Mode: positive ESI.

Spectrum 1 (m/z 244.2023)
vs (over 70%): [100.1122 [C6H14N+],244.2024 [precursor]]
s (30 to 70%): [209.1651 [C12H21N2O+ loss of H2O + NH3]]
m (10 to 30%): [227.1758 [C12H23N2O2+ loss of NH3]]
w (up to 10%): [83.0858,100.0758,111.0443,117.1388 [C6H17N2+],128.0707 [C6H10NO2+]]
-> Tentatively N'-(6-aminohexyl)hexanediamide, NCCCCCCNC(=O)CCCCC(N)=O (C12H25N3O2, [M+H]+). Estimated probability 0.52. tR 62 s.
Possible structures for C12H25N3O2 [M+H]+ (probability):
  N'-(6-aminohexyl)hexanediamide, NCCCCCCNC(=O)CCCCC(N)=O: 52%
  not listed: 48%

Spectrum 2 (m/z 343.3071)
vs (over 70%): [343.3071 [precursor]]
s (30 to 70%): [100.1122 [C6H14N+]]
m (10 to 30%): [209.1651]
w (up to 10%): [83.0857,117.1389,226.1917,227.1757 [C12H23N2O2+],308.0778,325.1024,325.2966,326.2789]
-> Tentatively N,N'-bis(6-aminohexyl)hexanediamide, NCCCCCCNC(=O)CCCCC(=O)NCCCCCCN (C18H38N4O2, [M+H]+). Estimated probability 0.58. tR 86 s.
Possible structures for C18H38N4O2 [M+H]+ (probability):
  N,N'-bis(6-aminohexyl)hexanediamide, NCCCCCCNC(=O)CCCCC(=O)NCCCCCCN: 58%
  not listed: 42%

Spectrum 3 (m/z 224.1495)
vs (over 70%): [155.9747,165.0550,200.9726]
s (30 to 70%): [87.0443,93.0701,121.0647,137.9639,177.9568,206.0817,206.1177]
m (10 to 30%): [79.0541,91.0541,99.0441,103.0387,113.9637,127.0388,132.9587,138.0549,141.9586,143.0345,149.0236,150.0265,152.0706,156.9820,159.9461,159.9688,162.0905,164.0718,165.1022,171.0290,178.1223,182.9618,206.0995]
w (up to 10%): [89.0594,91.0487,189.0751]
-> By mass alone: 165.1022 C9H13N2O+, 89.0594 C4H9O2+. No formula scored well. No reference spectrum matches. tR 80 s.

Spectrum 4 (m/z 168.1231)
vs (over 70%): [89.0598 [C4H9O2+ (*CCOCCO)]]
s (30 to 70%): [151.0966 [C6H15O4+ loss of NH3]]
m (10 to 30%): [133.0860 [C6H13O3+ loss of H2O + NH3]]
w (up to 10%): [107.0704 [C4H11O3+ (*OCCOCCO)]]
-> [M+NH4]+ of C6H14O4, probably Triethylene glycol, OCCOCCOCCO. Class: Organooxygen compounds. Estimated probability 0.81. tR 66 s.
Possible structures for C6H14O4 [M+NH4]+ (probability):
  Triethylene glycol, OCCOCCOCCO: 81%
  not listed: 19%

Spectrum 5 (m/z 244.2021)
vs (over 70%): [244.2021 [precursor]]
s (30 to 70%): [100.1121 [C6H14N+]]
m (10 to 30%): [209.1650 [C12H21N2O+ loss of H2O + NH3],227.1756 [C12H23N2O2+ loss of NH3]]
w (up to 10%): [83.0857,100.0757,111.0440,114.0914 [C6H12NO+],117.1387 [C6H17N2+],128.0706 [C6H10NO2+],131.1180 [C6H15N2O+]]
-> Tentatively N'-(6-aminohexyl)hexanediamide, NCCCCCCNC(=O)CCCCC(N)=O (C12H25N3O2, [M+H]+). Estimated probability 0.52. tR 68 s.
Possible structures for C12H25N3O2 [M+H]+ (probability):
  N'-(6-aminohexyl)hexanediamide, NCCCCCCNC(=O)CCCCC(N)=O: 52%
  not listed: 48%

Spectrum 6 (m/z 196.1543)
vs (over 70%): [89.0599 [C4H9O2+],151.0967 [C6H15O4+ loss of C2H7N]]
m (10 to 30%): [133.0861 [C6H13O3+ loss of C2H9NO],149.9616,172.9428,178.0862,178.1226,190.9535,196.1540 [precursor]]
w (up to 10%): [126.9719,131.9505,136.0758,150.0926,172.9778,178.0993]
-> [M+NH4]+ of C8H18O4; a weak lead is 2-[2-(2-Ethoxyethoxy)ethoxy]ethanol, CCOCCOCCOCCO or something close to it. Estimated probability 0.61. tR 64 s.
Possible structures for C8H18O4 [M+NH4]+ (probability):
  2-[2-(2-Ethoxyethoxy)ethoxy]ethanol, CCOCCOCCOCCO: 38%
  not listed: 62%

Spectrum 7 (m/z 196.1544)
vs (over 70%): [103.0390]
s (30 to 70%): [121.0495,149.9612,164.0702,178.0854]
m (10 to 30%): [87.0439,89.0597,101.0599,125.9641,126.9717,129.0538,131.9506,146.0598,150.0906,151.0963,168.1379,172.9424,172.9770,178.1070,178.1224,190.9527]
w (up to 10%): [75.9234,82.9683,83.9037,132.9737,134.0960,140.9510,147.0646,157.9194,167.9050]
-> Best ion formula, uncertain: C8H22NO4+. A better scan would help confirm this. tR 70 s.

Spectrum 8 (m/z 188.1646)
vs (over 70%): [188.1647 [precursor]]
s (30 to 70%): [106.0864 [C4H12NO2+ loss of C6H10]]
m (10 to 30%): [88.0759 [C4H10NO+]]
w (up to 10%): [83.0857 [C6H11+],126.0549,128.0707,170.0811]
-> Tentatively Cyclohexyldiethanolamine, OCCN(CCO)C1CCCCC1 (C10H21NO2, [M+H]+). Class: Organonitrogen compounds. Estimated probability 0.68. tR 84 s.
Possible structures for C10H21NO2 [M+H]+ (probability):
  Cyclohexyldiethanolamine, OCCN(CCO)C1CCCCC1: 68%
  not listed: 32%

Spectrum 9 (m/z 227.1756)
vs (over 70%): [100.1122 [C6H14N+]]
s (30 to 70%): [209.1650 [C12H21N2O+ loss of H2O],221.9829,227.1756 [precursor]]
m (10 to 30%): [193.9874]
w (up to 10%): [83.0859,136.9966,137.9974,165.9926,175.9764,192.9863,203.9718,220.9816]
-> Tentatively 1,8-diazacyclotetradecane-2,7-dione, O=C1CCCCC(=O)NCCCCCCN1 (C12H22N2O2, [M+H]+). A better scan would help confirm this. Estimated probability 0.59. tR 32 s.
Possible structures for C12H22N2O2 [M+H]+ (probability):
  1,8-diazacyclotetradecane-2,7-dione, O=C1CCCCC(=O)NCCCCCCN1: 59%
  not listed: 41%

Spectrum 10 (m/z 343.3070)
vs (over 70%): [343.3071 [precursor]]
s (30 to 70%): [100.1122 [C6H14N+]]
m (10 to 30%): [209.1651]
w (up to 10%): [83.0857 [C6H11+],117.1387,139.0866,227.1757 [C12H23N2O2+],325.2963,326.2807]
-> Tentatively N,N'-bis(6-aminohexyl)hexanediamide, NCCCCCCNC(=O)CCCCC(=O)NCCCCCCN (C18H38N4O2, [M+H]+). Estimated probability 0.58. tR 92 s.
Possible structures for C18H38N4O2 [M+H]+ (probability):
  N,N'-bis(6-aminohexyl)hexanediamide, NCCCCCCNC(=O)CCCCC(=O)NCCCCCCN: 58%
  not listed: 42%

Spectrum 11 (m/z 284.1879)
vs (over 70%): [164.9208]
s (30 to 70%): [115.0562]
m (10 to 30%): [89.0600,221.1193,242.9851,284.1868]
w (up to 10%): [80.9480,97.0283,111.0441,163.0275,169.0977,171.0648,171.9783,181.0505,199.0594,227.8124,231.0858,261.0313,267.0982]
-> By mass alone: 89.0600 C4H9O2+. No formula scored well. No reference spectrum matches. tR 44 s.

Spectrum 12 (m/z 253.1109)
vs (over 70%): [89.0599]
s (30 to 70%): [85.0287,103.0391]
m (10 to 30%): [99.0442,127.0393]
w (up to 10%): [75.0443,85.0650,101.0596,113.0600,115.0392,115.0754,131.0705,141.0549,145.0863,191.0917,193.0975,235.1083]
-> By mass alone: 145.0863 C7H13O3+, 131.0705 C6H11O3+, 115.0754 C6H11O2+, 103.0391 C4H7O3+, 89.0599 C4H9O2+, 85.0650 C5H9O+. Tentative formulas, best first: C10H21O5S+, score 0.41. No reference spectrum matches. tR 55 s.

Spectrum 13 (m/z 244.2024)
vs (over 70%): [100.1122 [C6H14N+],244.2022 [precursor]]
m (10 to 30%): [209.1651 [C12H21N2O+ loss of H2O + NH3],227.1757 [C12H23N2O2+ loss of NH3]]
w (up to 10%): [83.0857,100.0245,100.0758,111.0442,114.0913,117.1388 [C6H17N2+],128.0706 [C6H10NO2+],179.9813,197.9919]
-> Tentatively N'-(6-aminohexyl)hexanediamide, NCCCCCCNC(=O)CCCCC(N)=O (C12H25N3O2, [M+H]+). Estimated probability 0.52. tR 43 s.
Possible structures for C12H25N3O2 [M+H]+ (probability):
  N'-(6-aminohexyl)hexanediamide, NCCCCCCNC(=O)CCCCC(N)=O: 52%
  not listed: 48%

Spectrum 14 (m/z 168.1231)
vs (over 70%): [89.0598 [C4H9O2+ (*CCOCCO)]]
s (30 to 70%): [151.0966 [C6H15O4+ loss of NH3]]
m (10 to 30%): [133.0860 [C6H13O3+ loss of H2O + NH3]]
w (up to 10%): [84.9599,107.0704 [C4H11O3+ (*OCCOCCO)],150.0915]
-> [M+NH4]+ of C6H14O4, probably Triethylene glycol, OCCOCCOCCO. Class: Organooxygen compounds. Estimated probability 0.80. tR 72 s.
Possible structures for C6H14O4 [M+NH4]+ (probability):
  Triethylene glycol, OCCOCCOCCO: 80%
  not listed: 20%

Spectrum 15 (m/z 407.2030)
vs (over 70%): [321.1659 [C13H25N2O7+ loss of C4H6O2],389.1924 [C17H29N2O8+ loss of H2O]]
s (30 to 70%): [303.1555 [C13H23N2O6+],407.2018 [precursor]]
m (10 to 30%): [137.0602 [C8H9O2+],172.0969 [C8H14NO3+],244.1180 [C11H18NO5+],267.1350,286.1294 [C13H20NO6+],371.1819 [C17H27N2O7+ loss of 2 H2O]]
w (up to 10%): [86.0603 [C4H8NO+],97.0286 [C5H5O2+],110.0602 [C6H8NO+],111.0441 [C6H7O2+],114.0551 [C5H8NO2+],123.0443 [C7H7O2+],128.0706 [C6H10NO2+],140.0706 [C7H10NO2+],145.0647 [C10H9O+],154.0866 [C8H12NO2+],158.0819 [C7H12NO3+],161.0595 [C10H9O2+],164.9211,174.0766 [C7H12NO4+],179.0704 [C10H11O3+],188.0918 [C8H14NO4+],190.0863 [C11H12NO2+],191.0712 [C11H11O3+],208.0968 [C11H14NO3+],214.1078 [C10H16NO4+],220.0979 [C12H14NO3+],232.0971,258.1347 [C12H20NO5+],268.1188,285.1450 [C13H21N2O5+],304.1396 [C13H22NO7+]]
-> Best ion formula, uncertain: C17H31N2O9+. A better scan would help confirm this. Estimated probability 0.61. tR 42 s.

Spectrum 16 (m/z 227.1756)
vs (over 70%): [100.1121 [C6H14N+]]
s (30 to 70%): [209.1650 [C12H21N2O+ loss of H2O],210.1126,227.1753 [precursor]]
w (up to 10%): [83.0857,84.0810,85.0648,100.0756 [C5H10NO+],111.0437,128.0706 [C6H10NO2+ loss of C6H13N],166.1233 [C10H16NO+ loss of C2H7NO],182.1173,192.1016,209.1286]
-> [M+H]+ of C12H22N2O2, probably 1,8-diazacyclotetradecane-2,7-dione, O=C1CCCCC(=O)NCCCCCCN1. Estimated probability 0.74. tR 75 s.
Possible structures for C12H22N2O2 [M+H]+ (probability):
  1,8-diazacyclotetradecane-2,7-dione, O=C1CCCCC(=O)NCCCCCCN1: 74%
  not listed: 26%

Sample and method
Source given for the study: environmental samples
Instrument: Q Exactive
Study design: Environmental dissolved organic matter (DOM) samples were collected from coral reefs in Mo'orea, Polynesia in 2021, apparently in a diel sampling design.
Setting: coral reef
Material: reef water dissolved organic matter
Title: Moorea2021 Diel PearlJam Recharge
Repository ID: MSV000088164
